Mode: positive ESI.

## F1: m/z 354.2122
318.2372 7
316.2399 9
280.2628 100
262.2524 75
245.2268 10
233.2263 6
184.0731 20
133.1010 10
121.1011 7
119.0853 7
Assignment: Fragments with one fitting formula: 133.1010 C10H13+, 121.1011 C9H13+, 119.0853 C9H11+. RT 822 s.

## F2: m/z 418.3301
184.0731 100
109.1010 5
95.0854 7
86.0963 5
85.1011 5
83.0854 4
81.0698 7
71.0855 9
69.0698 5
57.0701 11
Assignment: Fragments with one fitting formula: 95.0854 C7H11+, 81.0698 C6H9+, 71.0855 C5H11+, 69.0698 C5H9+, 57.0701 C4H9+. RT 848 s.

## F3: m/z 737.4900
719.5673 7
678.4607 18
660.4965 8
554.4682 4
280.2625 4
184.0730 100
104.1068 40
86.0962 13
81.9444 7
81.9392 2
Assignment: Fragments with one fitting formula: 104.1068 C5H14NO+, 86.0962 C5H12N+. Possible markers: 104.1068 (choline). RT 896 s.

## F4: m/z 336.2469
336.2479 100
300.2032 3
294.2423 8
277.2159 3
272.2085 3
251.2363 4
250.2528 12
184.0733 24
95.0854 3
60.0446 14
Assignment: Fragments with one fitting formula: 95.0854 C7H11+, 60.0446 C2H6NO+. RT 824 s.

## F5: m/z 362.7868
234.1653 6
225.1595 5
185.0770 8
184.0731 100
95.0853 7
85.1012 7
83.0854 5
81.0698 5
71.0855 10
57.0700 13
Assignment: Fragments with one fitting formula: 95.0853 C7H11+, 85.1012 C6H13+, 83.0854 C6H11+, 81.0698 C6H9+, 71.0855 C5H11+, 57.0700 C4H9+. RT 835 s.

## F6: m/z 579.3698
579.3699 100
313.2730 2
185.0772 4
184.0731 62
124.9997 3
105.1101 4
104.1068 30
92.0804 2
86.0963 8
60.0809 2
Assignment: Fragments with one fitting formula: 104.1068 C5H14NO+, 86.0963 C5H12N+. Possible markers: 104.1068 (choline). RT 827 s.

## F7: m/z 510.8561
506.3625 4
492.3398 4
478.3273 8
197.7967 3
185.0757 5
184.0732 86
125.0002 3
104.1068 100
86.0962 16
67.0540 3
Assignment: Fragments with one fitting formula: 104.1068 C5H14NO+, 86.0962 C5H12N+. Possible markers: 104.1068 (choline). RT 1082 s.

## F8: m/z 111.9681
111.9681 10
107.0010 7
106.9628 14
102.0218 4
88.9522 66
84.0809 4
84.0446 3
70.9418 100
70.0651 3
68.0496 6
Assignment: Reads as inorganic or metal-containing ion. RT 1174 s.

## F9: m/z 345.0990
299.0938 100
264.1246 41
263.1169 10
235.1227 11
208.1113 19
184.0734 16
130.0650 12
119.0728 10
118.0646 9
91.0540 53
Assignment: Tentative composition C18H18ClN2O3+. RT 841 s.
Fragment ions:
  299.0938: C17H16ClN2O+ (CH2O2 lost)
  264.1246: C17H16N2O+•
  263.1169: C17H15N2O+ (CH3ClO2 lost)
  235.1227: C16H15N2+ (C2H3ClO3 lost)
  208.1113: C15H14N+ (C3H4ClNO3 lost)
  130.0650: C9H8N+
  118.0646: C8H8N+
  91.0540: C7H7+

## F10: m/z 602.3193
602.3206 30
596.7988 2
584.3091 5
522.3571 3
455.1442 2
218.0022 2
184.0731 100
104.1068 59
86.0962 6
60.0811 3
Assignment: Fragments with one fitting formula: 104.1068 C5H14NO+, 86.0962 C5H12N+. Possible markers: 104.1068 (choline). Formula candidates: C35H44N3O6+ (score 0.09, explains 73%). RT 886 s.

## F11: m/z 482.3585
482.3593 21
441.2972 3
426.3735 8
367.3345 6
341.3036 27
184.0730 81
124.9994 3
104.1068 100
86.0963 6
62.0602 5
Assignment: A weak lead: LPC O-16:0, C24H52NO6P, [M+H]+. RT 933 s.
Fragment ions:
  482.3593: precursor
  341.3036: C21H41O3+ (C3H12NO3P lost)
  184.0730: C5H15NO4P+
  104.1068: C5H14NO+
  86.0963: C5H12N+
  62.0602: C2H8NO+

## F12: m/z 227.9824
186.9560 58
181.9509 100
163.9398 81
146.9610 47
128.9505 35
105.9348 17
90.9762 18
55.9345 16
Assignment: Reads as inorganic or metal-containing ion. RT 1086 s.

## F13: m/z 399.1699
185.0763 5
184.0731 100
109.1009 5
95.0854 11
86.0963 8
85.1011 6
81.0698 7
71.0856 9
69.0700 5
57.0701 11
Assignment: Fragments with one fitting formula: 109.1009 C8H13+, 95.0854 C7H11+, 86.0963 C5H12N+, 85.1011 C6H13+, 81.0698 C6H9+, 71.0856 C5H11+, 69.0700 C5H9+, 57.0701 C4H9+. Formula candidates: C22H24FN2O4+ (score 0.09, explains 90%). RT 824 s.

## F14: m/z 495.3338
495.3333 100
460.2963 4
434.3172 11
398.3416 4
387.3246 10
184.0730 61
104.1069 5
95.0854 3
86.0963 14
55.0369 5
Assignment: Fragments with one fitting formula: 104.1069 C5H14NO+, 86.0963 C5H12N+. RT 825 s.

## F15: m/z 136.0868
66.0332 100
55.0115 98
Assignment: The ion is C7H10N3+. A better scan would help confirm this. RT 949 s.
Fragment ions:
  66.0332: C4H4N+ (C3H6N2 lost)

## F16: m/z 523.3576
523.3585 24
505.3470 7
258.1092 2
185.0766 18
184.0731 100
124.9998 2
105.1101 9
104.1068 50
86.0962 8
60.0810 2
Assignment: The ion is C26H53NO7P+. Class: Glycerophospholipids. What was isolated is the M+1 isotope of that ion. RT 829 s.

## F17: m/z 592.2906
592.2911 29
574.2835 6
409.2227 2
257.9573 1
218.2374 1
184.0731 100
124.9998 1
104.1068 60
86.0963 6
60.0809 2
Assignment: Fragments with one fitting formula: 104.1068 C5H14NO+, 86.0963 C5H12N+. Possible markers: 104.1068 (choline). Formula candidates: C25H47NNaO13+ (score 0.43, explains 89%). RT 1085 s.

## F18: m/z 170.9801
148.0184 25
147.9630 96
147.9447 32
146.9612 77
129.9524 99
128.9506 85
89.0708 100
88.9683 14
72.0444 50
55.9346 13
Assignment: Reads as inorganic or metal-containing ion. RT 1086 s.

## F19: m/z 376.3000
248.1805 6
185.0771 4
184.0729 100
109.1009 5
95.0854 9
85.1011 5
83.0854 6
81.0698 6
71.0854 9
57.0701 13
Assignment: Fragments with one fitting formula: 95.0854 C7H11+, 83.0854 C6H11+, 81.0698 C6H9+, 71.0854 C5H11+, 57.0701 C4H9+. RT 844 s.

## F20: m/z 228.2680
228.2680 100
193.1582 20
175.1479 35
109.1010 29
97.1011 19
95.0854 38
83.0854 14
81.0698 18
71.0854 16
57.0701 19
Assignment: The ion is C15H34N+. RT 822 s.

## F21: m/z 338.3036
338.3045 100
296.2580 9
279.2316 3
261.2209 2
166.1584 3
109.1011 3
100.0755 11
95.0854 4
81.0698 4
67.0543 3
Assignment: Tentative composition C21H40NO2+. RT 825 s.
Fragment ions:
  338.3045: precursor
  296.2580: C18H34NO2+ (C3H6 lost)
  279.2316: C18H31O2+ (C3H9N lost)
  261.2209: C18H29O+ (C3H11NO lost)
  166.1584: C11H20N+ (C10H20O2 lost)
  109.1011: C8H13+
  100.0755: C5H10NO+
  95.0854: C7H11+
  81.0698: C6H9+
  67.0543: C5H7+

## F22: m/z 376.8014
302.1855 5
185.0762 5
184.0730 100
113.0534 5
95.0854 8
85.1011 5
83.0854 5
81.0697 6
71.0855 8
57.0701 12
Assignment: Fragments with one fitting formula: 95.0854 C7H11+, 85.1011 C6H13+, 81.0697 C6H9+, 71.0855 C5H11+, 57.0701 C4H9+. RT 842 s.

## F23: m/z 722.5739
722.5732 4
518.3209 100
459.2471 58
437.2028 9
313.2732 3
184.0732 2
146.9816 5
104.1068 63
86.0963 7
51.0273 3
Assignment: Fragments with one fitting formula: 104.1068 C5H14NO+, 86.0963 C5H12N+. Possible markers: 104.1068 (choline). RT 1081 s.

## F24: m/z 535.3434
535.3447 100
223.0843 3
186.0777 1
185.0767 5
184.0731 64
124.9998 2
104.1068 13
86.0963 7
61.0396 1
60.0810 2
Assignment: Fragments with one fitting formula: 104.1068 C5H14NO+, 86.0963 C5H12N+. Possible markers: 104.1068 (choline). RT 827 s.

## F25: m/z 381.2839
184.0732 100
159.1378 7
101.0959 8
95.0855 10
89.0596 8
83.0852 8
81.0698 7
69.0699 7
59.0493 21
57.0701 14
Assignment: Fragments with one fitting formula: 159.1378 C9H19O2+, 101.0959 C6H13O+, 95.0855 C7H11+, 89.0596 C4H9O2+, 83.0852 C6H11+, 81.0698 C6H9+, 69.0699 C5H9+, 59.0493 C3H7O+, 57.0701 C4H9+. RT 830 s.

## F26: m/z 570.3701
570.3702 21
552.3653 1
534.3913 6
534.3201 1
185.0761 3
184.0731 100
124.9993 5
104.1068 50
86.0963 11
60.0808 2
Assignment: Fragments with one fitting formula: 104.1068 C5H14NO+, 86.0963 C5H12N+. Possible markers: 104.1068 (choline). RT 828 s.

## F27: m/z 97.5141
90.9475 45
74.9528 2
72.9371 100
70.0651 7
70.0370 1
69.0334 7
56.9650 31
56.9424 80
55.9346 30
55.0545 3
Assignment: Unassigned. RT 1180 s.

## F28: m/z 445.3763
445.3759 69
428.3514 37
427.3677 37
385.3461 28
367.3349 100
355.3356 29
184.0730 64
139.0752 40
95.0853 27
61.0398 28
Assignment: Losses from the precursor: NH3 to 428.3514. Fragments with one fitting formula: 95.0853 C7H11+. RT 989 s.

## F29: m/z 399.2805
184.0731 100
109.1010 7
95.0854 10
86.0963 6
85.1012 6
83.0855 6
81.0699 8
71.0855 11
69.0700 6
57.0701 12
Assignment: Fragments with one fitting formula: 109.1010 C8H13+, 95.0854 C7H11+, 86.0963 C5H12N+, 85.1012 C6H13+, 83.0855 C6H11+, 81.0699 C6H9+, 71.0855 C5H11+, 69.0700 C5H9+, 57.0701 C4H9+. RT 823 s.

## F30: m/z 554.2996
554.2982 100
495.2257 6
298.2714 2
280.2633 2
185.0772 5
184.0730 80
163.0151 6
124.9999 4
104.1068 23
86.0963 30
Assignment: Fragments with one fitting formula: 104.1068 C5H14NO+, 86.0963 C5H12N+. Possible markers: 104.1068 (choline). RT 820 s.

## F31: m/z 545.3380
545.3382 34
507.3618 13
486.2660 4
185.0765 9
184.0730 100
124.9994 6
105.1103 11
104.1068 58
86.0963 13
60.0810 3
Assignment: Fragments with one fitting formula: 104.1068 C5H14NO+, 86.0963 C5H12N+. Possible markers: 104.1068 (choline). RT 823 s.

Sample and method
Organism or sample type: Homo sapiens
Preparation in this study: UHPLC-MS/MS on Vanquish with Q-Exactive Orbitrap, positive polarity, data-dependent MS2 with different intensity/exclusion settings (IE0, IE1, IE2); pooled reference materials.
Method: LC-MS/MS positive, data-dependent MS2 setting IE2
Material: serum
Study: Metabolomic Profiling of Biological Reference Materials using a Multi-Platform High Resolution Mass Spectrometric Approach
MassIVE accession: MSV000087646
